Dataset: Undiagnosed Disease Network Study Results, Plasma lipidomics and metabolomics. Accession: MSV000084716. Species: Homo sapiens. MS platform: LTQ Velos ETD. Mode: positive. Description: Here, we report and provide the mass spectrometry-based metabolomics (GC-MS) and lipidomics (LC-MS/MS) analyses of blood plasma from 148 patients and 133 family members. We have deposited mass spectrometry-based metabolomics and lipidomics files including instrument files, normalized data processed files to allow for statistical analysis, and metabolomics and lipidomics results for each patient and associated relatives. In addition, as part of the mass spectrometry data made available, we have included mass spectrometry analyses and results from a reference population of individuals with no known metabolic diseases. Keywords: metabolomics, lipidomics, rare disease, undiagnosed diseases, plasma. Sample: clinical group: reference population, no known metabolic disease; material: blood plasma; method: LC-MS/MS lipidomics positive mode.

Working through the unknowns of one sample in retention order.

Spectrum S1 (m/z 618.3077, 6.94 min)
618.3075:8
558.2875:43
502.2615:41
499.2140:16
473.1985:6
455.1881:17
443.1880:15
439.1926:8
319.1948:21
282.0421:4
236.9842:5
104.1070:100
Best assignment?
Neutral losses: C2H4O2 to 558.2875. Small ions: 104.1070 C5H14NO+. Commonly read as 104.1070 (choline), though other structures fit. Formula: undetermined. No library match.

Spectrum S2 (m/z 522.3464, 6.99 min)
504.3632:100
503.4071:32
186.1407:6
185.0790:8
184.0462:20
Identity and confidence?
The ion is C26H51NO7P+. What was isolated is the M+2 isotope of that ion.

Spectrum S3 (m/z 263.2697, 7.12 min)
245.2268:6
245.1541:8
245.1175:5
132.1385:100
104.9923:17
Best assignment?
Best ion formula, uncertain: C14H35N2O2+.

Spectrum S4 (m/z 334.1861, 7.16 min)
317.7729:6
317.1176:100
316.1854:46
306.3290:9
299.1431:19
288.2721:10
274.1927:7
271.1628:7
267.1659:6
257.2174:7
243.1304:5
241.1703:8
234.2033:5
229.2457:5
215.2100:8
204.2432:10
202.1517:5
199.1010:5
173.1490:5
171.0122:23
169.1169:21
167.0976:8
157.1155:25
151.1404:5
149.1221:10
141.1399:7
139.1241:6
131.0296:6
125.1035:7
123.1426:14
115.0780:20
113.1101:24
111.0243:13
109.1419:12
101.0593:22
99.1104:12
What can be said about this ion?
The ion is C15H28NO7+. A better scan would help confirm this. Much of the strong signal is not assigned to this ion.

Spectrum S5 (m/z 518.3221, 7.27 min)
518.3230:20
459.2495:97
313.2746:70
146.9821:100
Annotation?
Neutral losses: C3H9N to 459.2495. Tentatively the lipid LPC 16:0 (C24H50NO7P, [M+Na]+).

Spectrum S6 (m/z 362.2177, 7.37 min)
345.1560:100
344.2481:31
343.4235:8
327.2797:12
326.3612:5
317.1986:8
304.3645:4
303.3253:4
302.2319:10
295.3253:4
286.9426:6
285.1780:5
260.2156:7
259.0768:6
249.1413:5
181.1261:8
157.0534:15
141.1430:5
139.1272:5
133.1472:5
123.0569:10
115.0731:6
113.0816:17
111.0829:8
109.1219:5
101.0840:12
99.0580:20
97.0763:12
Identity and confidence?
Best ion formula, uncertain: C17H32NO7+. A better scan would help confirm this. Much of the strong signal is not assigned to this ion.

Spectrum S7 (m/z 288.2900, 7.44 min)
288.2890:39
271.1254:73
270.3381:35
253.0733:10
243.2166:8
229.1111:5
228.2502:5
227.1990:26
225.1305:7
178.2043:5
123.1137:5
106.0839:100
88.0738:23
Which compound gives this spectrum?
Best ion formula, uncertain: C17H38NO2+. Much of the strong signal is not assigned to this ion.

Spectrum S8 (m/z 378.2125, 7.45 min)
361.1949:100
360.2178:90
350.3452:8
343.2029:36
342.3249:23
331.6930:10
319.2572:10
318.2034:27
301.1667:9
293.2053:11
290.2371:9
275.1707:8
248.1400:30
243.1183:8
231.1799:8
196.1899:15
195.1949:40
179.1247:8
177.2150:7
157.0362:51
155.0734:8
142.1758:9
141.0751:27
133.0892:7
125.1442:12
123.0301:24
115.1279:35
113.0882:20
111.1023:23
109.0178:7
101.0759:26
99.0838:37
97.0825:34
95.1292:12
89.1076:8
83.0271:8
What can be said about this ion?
Small ions: 89.1076 C4H13N2+. Formula: undetermined. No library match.

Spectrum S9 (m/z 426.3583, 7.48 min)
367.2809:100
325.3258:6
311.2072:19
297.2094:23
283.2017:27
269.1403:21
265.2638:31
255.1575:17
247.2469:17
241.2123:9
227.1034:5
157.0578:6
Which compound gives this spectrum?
Best ion formula, uncertain: C25H48NO4+. A better scan would help confirm this.

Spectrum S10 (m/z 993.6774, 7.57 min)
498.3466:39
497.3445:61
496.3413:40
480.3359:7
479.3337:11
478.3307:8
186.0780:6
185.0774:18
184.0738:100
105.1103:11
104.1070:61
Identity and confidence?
Best ion formula, uncertain: C48H101N2O14P2+. What was isolated is the M+2 isotope of that ion.

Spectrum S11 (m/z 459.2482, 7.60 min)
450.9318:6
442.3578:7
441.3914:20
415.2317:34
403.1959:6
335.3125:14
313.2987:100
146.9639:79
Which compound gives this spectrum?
Best ion formula, uncertain: C21H41NaO7P+. A better scan would help confirm this.

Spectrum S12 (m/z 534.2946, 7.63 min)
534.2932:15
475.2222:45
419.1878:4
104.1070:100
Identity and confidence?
Neutral losses: C3H9N to 475.2222. Main product ions: 475.2222 C21H41KO7P+, 104.1070 C5H14NO+. Tentatively the lipid LPC 16:0 (C24H50NO7P, [M+K]+).

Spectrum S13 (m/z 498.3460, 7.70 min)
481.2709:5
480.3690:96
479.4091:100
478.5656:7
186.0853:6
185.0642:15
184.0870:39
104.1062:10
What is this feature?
Best ion formula, uncertain: C24H51NO7P+. What was isolated is the M+2 isotope of that ion.

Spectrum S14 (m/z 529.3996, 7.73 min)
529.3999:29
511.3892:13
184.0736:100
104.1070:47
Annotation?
Neutral losses: H2O to 511.3892. Tentative formulas, best first: C32H53N2O4+ 0.83; C25H58N2O7P+ 0.15. The first would be C32H52N2O4 as [M+H]+. Assuming C32H53N2O4+: assigned ions: 511.3892 C32H51N2O3+, 104.1070 C5H14NO+. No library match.

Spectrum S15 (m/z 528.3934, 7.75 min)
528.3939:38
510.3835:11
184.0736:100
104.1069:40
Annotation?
Neutral losses: H2O to 510.3835. Small ions: 104.1069 C5H14NO+. Commonly read as 104.1069 (choline), though other structures fit. Formula: undetermined. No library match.

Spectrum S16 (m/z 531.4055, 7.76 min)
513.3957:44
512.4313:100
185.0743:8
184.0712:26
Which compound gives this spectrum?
Neutral losses: H2O to 513.3957. Best ion formula, uncertain: C33H55O5+. A better scan would help confirm this. Much of the strong signal is not assigned to this ion.
